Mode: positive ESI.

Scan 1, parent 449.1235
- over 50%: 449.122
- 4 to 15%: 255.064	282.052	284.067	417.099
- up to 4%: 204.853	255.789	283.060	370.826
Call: Candidate ion formulas, none certain: C25H21O8+ (62% of fragment height). Top candidate: [M+H]+ of C25H20O8. Assuming C25H21O8+: peaks explained: 283.060 C16H11O5+, 255.064 C15H11O4+. Retention 11.8 min.

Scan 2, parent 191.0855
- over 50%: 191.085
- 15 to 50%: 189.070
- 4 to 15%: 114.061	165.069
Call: Ion formula C15H11+; adduct and structure open. Retention 11.8 min.

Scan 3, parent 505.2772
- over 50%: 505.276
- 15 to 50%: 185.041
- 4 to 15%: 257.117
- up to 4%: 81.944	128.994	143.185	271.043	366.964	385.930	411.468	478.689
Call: Ion formula probably C26H42NaO8+. Class: Prenol lipids. Retention 12.0 min.
Peaks: 505.276 C26H42NaO8+ precursor; 257.117 C16H17O3+; 185.041 C6H10NaO5+

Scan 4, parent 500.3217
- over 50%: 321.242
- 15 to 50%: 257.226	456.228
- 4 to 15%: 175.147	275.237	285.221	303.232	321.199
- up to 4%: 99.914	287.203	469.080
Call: Ion formula C26H46NO8+; adduct and structure open. Retention 12.0 min.

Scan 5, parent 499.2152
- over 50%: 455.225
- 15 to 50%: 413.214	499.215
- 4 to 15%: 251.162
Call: Ion C22H36NaO11+, likely [M+Na]+ of C22H36O11; structure open. Retention 12.0 min.

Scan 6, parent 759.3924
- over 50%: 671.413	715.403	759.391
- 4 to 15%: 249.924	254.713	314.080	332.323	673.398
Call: Ion formula probably C39H60NaO13+. Retention 12.2 min.

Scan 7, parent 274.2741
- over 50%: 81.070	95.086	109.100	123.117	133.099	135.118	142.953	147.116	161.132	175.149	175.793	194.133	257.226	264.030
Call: Ion formula probably C16H36NO2+. Some main peaks are unassigned, so the spectrum may be mixed. Retention 12.4 min.

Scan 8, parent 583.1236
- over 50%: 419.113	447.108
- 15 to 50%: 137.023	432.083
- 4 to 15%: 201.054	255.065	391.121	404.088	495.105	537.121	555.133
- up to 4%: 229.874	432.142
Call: Ion formula probably C32H23O11+. Retention 12.6 min.

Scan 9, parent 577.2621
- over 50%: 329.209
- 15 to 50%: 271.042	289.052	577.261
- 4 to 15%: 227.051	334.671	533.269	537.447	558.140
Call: Ion formula probably C28H42NaO11+. Retention 13.1 min.

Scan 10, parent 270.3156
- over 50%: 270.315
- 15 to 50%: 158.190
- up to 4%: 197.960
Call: Ion formula C18H40N+; adduct and structure open. Class: Organonitrogen compounds. This scan alone may not settle the call. Retention 13.7 min.
Peaks: 270.315 C18H40N+ precursor; 158.190 C10H24N+

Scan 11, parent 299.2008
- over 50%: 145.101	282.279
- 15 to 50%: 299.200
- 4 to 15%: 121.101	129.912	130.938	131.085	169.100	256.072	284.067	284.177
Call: By mass alone: 169.100 C13H13+, 145.101 C11H13+, 131.085 C10H11+, 121.101 C9H13+. Retention 14.0 min.

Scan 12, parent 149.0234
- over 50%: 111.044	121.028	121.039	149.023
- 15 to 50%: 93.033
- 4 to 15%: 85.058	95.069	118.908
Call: Ion formula C8H5O3+; adduct and structure open. This scan alone may not settle the call. Retention 14.1 min.
Peaks: 149.023 C8H5O3+ precursor; 121.028 C7H5O2+; 93.033 C6H5O+

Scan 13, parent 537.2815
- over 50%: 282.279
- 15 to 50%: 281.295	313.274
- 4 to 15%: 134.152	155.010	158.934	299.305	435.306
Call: Ion formula probably C25H46O10P+. This ion alone may not settle the call. Some main peaks are unassigned, so the spectrum may be mixed. Retention 14.3 min.

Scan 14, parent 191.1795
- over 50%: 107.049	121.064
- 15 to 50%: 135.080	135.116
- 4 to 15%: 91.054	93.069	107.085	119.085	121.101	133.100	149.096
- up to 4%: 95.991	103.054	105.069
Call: Ion formula probably C14H23+. This spectrum alone may not be enough to confirm it. Some main peaks are unassigned, so the spectrum may be mixed. Retention 14.6 min.

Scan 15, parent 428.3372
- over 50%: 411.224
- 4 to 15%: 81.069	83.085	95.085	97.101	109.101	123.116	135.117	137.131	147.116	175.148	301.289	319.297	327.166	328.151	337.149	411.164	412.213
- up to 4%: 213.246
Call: Ion formula probably C24H46NO5+. Some main peaks are unassigned, so the spectrum may be mixed. Retention 14.9 min.

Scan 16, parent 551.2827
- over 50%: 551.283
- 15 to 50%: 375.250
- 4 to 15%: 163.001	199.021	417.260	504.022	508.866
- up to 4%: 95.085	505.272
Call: Ion C27H44NaO10+, likely [M+Na]+ of C27H44O10; structure open. Retention 15.0 min.

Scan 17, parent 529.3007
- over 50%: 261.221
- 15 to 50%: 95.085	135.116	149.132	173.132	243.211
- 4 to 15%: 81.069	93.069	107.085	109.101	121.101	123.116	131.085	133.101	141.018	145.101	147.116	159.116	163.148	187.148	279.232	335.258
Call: Ion C27H45O10+, likely [M+H]+ of C27H44O10; structure open. Class: Fatty Acyls. Retention 15.0 min.
Peaks: 261.221 C18H29O+; 243.211 C18H27+; 187.148 C14H19+; 173.132 C13H17+; 163.148 C12H19+; 159.116 C12H15+; 149.132 C11H17+; 147.116 C11H15+; 145.101 C11H13+; 141.018 C6H5O4+; 135.116 C10H15+; 133.101 C10H13+; 131.085 C10H11+; 123.116 C9H15+; 121.101 C9H13+; 109.101 C8H13+; 107.085 C8H11+; 95.085 C7H11+; 93.069 C7H9+; 81.069 C6H9+

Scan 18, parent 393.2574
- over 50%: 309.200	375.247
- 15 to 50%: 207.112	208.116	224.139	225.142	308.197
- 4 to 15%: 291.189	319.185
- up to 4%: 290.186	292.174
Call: Ion formula C21H34N3O4+; adduct and structure open. What was isolated is the M+1 isotope of that ion. Retention 15.3 min.

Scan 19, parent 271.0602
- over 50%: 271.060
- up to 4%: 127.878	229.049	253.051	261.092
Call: Ion formula C15H11O5+; adduct and structure open. Retention 15.6 min.

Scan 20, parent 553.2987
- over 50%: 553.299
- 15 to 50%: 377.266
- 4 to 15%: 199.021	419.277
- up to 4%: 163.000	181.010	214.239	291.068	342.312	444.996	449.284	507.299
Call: Ion C27H46NaO10+, likely [M+Na]+ of C27H46O10; structure open. Retention 15.6 min.

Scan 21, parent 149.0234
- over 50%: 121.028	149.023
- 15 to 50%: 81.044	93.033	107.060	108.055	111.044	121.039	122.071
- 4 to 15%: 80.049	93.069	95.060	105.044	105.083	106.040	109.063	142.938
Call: Ion formula C8H5O3+; adduct and structure open. Retention 15.7 min.

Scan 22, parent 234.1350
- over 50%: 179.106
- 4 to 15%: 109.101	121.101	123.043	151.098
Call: By mass alone: 109.101 C8H13+. Retention 15.8 min.

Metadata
Species: Sorghum bicolor
Instrument: Orbitrap Fusion
Material: root
Method: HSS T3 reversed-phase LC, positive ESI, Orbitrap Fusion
Strain: accession PI29
Study: Sorghum Root Metabolomics
Repository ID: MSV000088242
